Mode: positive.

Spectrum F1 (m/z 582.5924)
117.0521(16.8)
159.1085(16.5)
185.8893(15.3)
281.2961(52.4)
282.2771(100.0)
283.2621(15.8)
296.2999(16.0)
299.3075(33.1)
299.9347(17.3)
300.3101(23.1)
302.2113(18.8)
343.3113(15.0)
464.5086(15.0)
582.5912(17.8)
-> Best ion formula, uncertain: C36H76N3O2+. Another ion of the same compound would help confirm this. Observed at 10.9 min.

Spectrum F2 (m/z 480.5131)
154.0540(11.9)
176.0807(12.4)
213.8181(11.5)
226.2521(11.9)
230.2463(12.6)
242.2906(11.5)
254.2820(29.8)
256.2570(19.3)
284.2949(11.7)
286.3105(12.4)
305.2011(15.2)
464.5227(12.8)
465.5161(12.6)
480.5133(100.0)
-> Best ion formula, uncertain: C32H66NO+. A better scan would help confirm this. Observed at 11.9 min.

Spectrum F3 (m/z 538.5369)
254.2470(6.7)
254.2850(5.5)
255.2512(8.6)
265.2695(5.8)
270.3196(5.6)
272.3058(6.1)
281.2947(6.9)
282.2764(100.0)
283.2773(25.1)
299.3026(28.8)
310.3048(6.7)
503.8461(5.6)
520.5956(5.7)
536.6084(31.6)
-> Best ion formula, uncertain: C34H69N2O2+. The selected precursor is its M+1 isotope peak. (p = 0.68). Observed at 10.8 min.

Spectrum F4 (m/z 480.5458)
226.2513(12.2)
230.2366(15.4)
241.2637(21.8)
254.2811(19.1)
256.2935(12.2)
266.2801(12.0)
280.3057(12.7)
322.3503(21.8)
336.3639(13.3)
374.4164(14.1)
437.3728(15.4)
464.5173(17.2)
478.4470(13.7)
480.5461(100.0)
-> Best ion formula, uncertain: C33H70N+. A better scan would help confirm this. Some main peaks are unassigned, so the spectrum may be mixed. Observed at 10.6 min.

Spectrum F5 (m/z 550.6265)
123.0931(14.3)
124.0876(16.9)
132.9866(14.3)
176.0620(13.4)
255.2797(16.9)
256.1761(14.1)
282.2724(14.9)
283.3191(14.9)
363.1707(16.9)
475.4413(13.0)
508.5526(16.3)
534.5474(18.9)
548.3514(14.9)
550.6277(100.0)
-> Best ion formula, uncertain: C38H80N+. A better scan would help confirm this. Some main peaks are unassigned, so the spectrum may be mixed. Observed at 10.5 min.

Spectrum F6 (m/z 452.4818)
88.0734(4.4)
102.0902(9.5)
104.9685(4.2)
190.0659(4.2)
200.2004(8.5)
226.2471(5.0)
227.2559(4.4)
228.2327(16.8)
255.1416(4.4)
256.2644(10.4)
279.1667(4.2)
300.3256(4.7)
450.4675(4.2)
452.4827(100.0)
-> Best ion formula, uncertain: C30H62NO+. Observed at 11.2 min.

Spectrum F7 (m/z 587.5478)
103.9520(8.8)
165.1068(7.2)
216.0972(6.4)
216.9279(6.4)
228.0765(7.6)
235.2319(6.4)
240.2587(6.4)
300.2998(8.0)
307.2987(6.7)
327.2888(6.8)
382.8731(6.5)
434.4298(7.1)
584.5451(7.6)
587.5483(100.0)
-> Best ion formula, uncertain: C36H72N2NaO2+. Another ion of the same compound would help confirm this. Observed at 10.9 min.

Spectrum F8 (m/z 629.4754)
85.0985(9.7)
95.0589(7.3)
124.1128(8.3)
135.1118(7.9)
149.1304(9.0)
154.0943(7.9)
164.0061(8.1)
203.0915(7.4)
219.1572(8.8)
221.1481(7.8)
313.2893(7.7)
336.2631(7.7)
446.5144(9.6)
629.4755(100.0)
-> Best ion formula, uncertain: C37H66NaO6+. Another ion of the same compound would help confirm this. Observed at 11.2 min.

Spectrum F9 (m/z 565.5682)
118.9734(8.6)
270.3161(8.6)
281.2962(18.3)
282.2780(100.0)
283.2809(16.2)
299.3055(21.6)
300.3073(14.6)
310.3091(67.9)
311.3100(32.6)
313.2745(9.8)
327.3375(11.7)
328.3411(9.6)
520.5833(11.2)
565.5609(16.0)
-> [M+H]+ of C36H72N2O2; a weak lead is N-[2-(hexadecanoylamino)ethyl]octadecanamide, CCCCCCCCCCCCCCCCCC(=O)NCCNC(=O)CCCCCCCCCCCCCCC or something close to it. A better scan would help confirm this. (p = 0.68). Observed at 11.1 min.
Candidates for C36H72N2O2 [M+H]+, with the chance of each: 0.68 N-[2-(hexadecanoylamino)ethyl]octadecanamide, CCCCCCCCCCCCCCCCCC(=O)NCCNC(=O)CCCCCCCCCCCCCCC; 0.32 none of these
Peak assignments: 270.3161 = C18H40N+; 281.2962 = C18H37N2+; 282.2780 = C18H36NO+; 299.3055 = C18H39N2O+; 310.3091 = C20H40NO+; 327.3375 = C20H43N2O+; 565.5609 = C36H73N2O2+ (precursor)

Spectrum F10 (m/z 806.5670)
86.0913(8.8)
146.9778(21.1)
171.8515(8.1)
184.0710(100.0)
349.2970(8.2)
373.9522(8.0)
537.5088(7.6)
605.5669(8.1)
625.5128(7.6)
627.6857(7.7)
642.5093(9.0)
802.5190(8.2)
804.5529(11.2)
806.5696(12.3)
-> Best ion formula, uncertain: C46H81NO8P+. (p = 0.82). Observed at 11.4 min.
Peak assignments: 605.5669 = C43H73O+; 806.5696 = C46H81NO8P+ (precursor)

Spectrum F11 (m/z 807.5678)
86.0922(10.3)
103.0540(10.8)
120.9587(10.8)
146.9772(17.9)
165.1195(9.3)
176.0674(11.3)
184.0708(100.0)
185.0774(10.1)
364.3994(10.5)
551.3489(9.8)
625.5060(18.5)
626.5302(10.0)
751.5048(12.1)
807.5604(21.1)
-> Best ion formula, uncertain: C46H81NO8P+. The selected precursor is its M+1 isotope peak. (p = 0.66). Observed at 12.0 min.

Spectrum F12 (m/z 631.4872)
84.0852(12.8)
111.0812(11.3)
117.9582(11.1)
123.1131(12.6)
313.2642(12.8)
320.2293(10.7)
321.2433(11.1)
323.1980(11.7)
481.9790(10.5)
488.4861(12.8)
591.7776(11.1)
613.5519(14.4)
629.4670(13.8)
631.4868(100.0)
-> Best ion formula, uncertain: C39H67O6+. A better scan would help confirm this. Observed at 11.7 min.

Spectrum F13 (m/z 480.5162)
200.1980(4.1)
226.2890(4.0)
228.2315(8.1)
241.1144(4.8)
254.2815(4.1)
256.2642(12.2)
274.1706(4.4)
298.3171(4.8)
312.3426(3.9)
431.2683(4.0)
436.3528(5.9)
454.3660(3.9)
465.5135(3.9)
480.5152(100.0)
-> Best ion formula, uncertain: C32H66NO+. A better scan would help confirm this. Observed at 11.2 min.

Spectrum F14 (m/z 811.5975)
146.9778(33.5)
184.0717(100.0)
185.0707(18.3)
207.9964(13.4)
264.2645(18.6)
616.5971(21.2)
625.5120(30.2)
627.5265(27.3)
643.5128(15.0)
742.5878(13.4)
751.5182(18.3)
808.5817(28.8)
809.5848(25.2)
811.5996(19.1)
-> Best ion formula, uncertain: C45H84N2O8P+. A better scan would help confirm this. Observed at 10.9 min.

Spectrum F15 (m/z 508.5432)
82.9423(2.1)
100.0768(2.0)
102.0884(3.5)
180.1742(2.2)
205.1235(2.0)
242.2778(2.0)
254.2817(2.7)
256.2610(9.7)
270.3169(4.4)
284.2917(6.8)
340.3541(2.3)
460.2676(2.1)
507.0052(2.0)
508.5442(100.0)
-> Best ion formula, uncertain: C34H70NO+. A better scan would help confirm this. Observed at 10.6 min.

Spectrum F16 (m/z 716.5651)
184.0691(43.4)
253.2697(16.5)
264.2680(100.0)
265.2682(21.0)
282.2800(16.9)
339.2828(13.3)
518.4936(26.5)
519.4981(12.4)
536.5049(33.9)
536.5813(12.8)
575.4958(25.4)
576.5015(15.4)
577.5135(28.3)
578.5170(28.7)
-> Likely formula C40H77NO9 ([M+H]+, ion C40H78NO9+). (p = 0.81). Observed at 10.7 min.
Peak assignments: 264.2680 = C18H34N+; 282.2800 = C18H36NO+; 518.4936 = C34H64NO2+; 536.5049 = C34H66NO3+; 577.5135 = C37H69O4+; 578.5170 = C36H68NO4+

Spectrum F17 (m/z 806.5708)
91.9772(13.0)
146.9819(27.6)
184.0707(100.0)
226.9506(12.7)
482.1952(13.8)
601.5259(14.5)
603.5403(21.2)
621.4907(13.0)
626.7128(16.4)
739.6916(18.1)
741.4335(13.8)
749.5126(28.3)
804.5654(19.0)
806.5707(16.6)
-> Best ion formula, uncertain: C46H81NO8P+. Observed at 11.8 min.

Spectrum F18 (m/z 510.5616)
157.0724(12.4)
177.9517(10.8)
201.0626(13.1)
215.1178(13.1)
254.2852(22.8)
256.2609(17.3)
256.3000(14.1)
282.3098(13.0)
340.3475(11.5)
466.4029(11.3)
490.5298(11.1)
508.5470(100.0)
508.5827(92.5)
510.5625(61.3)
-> Best ion formula, uncertain: C34H72NO+. Observed at 12.2 min.

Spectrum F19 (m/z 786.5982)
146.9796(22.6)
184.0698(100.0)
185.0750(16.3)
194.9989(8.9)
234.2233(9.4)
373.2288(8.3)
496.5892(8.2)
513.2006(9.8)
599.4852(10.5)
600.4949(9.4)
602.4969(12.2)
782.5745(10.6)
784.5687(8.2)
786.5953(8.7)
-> Best ion formula, uncertain: C44H85NO8P+. Observed at 12.3 min.

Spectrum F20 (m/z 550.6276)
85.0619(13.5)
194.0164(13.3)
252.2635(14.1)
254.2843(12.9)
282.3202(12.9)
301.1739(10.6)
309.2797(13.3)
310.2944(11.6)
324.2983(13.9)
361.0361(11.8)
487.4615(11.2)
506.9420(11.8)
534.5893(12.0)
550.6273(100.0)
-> Best ion formula, uncertain: C38H80N+. A better scan would help confirm this. Some main peaks are unassigned, so the spectrum may be mixed. Observed at 12.2 min.

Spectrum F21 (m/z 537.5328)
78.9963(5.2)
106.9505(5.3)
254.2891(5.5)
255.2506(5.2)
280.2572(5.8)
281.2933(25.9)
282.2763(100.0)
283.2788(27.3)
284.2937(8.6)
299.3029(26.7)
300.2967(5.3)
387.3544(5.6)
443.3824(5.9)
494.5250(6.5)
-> Likely formula C34H68N2O2 ([M+H]+, ion C34H69N2O2+). (p = 0.75). Observed at 10.8 min.
Candidates for C34H68N2O2 [M+H]+, with the chance of each: 0.38 N-[2-(hexadecanoylamino)ethyl]hexadecanamide, CCCCCCCCCCCCCCCC(=O)NCCNC(=O)CCCCCCCCCCCCCCC; 0.03 2-hexyl-N-[2-(2-hexyldecanoylamino)ethyl]decanamide, CCCCCCCCC(CCCCCC)C(=O)NCCNC(=O)C(CCCCCC)CCCCCCCC; 0.59 none of these
Peak assignments: 281.2933 = C18H37N2+; 282.2763 = C18H36NO+; 284.2937 = C18H38NO+; 299.3029 = C18H39N2O+; 494.5250 = C33H68NO+ (HNCO lost)

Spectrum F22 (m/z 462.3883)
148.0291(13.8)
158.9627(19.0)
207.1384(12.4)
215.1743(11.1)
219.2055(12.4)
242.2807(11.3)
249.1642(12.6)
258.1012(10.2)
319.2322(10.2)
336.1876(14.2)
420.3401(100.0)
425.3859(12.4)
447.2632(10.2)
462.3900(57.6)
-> Best ion formula, uncertain: C27H53NNaO3+. Another ion of the same compound would help confirm this. (p = 0.70). Observed at 10.5 min.
Peak assignments: 207.1384 = C13H19O2+; 420.3401 = C24H47NNaO3+ (C3H6 lost); 462.3900 = C27H53NNaO3+ (precursor)

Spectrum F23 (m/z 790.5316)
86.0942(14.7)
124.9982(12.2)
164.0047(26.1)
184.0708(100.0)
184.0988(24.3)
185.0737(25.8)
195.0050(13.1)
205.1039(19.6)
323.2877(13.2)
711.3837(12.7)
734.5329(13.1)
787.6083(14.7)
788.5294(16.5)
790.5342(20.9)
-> Best ion formula, uncertain: C45H77NO8P+. A better scan would help confirm this. Observed at 11.9 min.

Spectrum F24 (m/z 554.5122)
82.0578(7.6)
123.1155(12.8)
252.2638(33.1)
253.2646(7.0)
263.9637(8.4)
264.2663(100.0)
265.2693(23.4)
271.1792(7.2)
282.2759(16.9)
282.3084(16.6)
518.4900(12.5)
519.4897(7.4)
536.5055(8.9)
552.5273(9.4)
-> Probably Cer 34:1;O3, C34H67NO4, as [M+H]+. (p = 0.75). Observed at 11.9 min.
Peak assignments: 123.1155 = C9H15+; 264.2663 = C18H34N+; 282.2759 = C18H36NO+; 518.4900 = C34H64NO2+ (2 H2O lost); 536.5055 = C34H66NO3+ (H2O lost)

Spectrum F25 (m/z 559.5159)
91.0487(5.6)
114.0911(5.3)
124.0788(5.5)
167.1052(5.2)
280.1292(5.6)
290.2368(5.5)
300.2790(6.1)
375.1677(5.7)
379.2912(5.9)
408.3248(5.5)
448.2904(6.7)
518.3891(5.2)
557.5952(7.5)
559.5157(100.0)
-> Best ion formula, uncertain: C34H68N2NaO2+. Another ion of the same compound would help confirm this. Observed at 10.8 min.

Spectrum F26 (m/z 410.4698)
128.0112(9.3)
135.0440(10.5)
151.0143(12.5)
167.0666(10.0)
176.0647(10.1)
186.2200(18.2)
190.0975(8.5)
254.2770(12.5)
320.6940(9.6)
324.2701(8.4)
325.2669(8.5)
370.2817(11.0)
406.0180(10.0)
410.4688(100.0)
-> Best ion formula, uncertain: C28H60N+. A better scan would help confirm this. Observed at 11.1 min.

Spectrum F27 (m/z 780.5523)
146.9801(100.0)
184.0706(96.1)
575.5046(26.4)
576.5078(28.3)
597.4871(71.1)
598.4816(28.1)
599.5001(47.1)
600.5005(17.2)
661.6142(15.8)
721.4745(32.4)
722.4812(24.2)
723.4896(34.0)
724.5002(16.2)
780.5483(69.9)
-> Best ion formula, uncertain: C44H79NO8P+. Observed at 10.8 min.

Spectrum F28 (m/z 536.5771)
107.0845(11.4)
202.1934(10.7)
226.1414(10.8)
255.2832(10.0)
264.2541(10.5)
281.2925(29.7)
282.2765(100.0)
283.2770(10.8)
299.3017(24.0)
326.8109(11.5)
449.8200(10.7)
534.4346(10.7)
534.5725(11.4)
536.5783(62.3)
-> Best ion formula, uncertain: C36H74NO+. A better scan would help confirm this. Observed at 11.1 min.

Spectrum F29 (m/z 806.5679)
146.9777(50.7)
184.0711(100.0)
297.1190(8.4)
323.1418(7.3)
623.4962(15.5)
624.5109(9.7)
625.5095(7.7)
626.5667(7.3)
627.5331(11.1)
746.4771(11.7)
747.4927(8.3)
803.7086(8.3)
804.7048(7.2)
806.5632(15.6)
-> Likely formula C46H80NO8P ([M+H]+, ion C46H81NO8P+). (p = 0.82). Observed at 10.6 min.
Peak assignments: 627.5331 = C41H71O4+; 747.4927 = C43H72O8P+ (C3H9N lost)

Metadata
Organism listed for the study: Homo sapiens
Acquired on: maXis
Preparation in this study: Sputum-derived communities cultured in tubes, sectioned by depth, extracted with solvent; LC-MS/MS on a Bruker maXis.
Material: sputum culture section
Data set: 3D WinCF Tubes
MassIVE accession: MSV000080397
